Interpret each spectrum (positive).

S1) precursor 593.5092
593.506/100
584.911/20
Likely inorganic or metal-containing ion. A better scan would help confirm this. Eluted at 328 s.

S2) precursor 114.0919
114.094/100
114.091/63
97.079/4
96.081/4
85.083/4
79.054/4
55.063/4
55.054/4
Losses from the precursor: H2O to 96.081, H2O + NH3 to 79.054. Peaks explained: 96.081 C6H10N+, 79.054 C6H7+, 55.054 C4H7+. Tentatively Cyclohexanone oxime, ON=C1CCCCC1 (C6H11NO, [M+H]+). Eluted at 1075 s.

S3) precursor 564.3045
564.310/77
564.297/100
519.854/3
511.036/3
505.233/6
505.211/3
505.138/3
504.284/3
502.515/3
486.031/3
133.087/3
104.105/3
Losses from the precursor: C3H9N to 505.233, C2H4O2 to 504.284. Best ion formula, uncertain: C28H48NNaO7P+. Another ion of the same compound would help confirm this. Eluted at 108 s.

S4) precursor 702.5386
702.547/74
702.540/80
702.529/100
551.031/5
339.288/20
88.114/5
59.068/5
Best ion formula, uncertain: C39H77NO7P+. Eluted at 735 s.

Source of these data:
Organism: Homo sapiens
Preparation in this study: Plasma lipid extraction; UPLC (ACQUITY H-Class) coupled to TripleTOF 5600 mass spectrometer.
Material: plasma
Study: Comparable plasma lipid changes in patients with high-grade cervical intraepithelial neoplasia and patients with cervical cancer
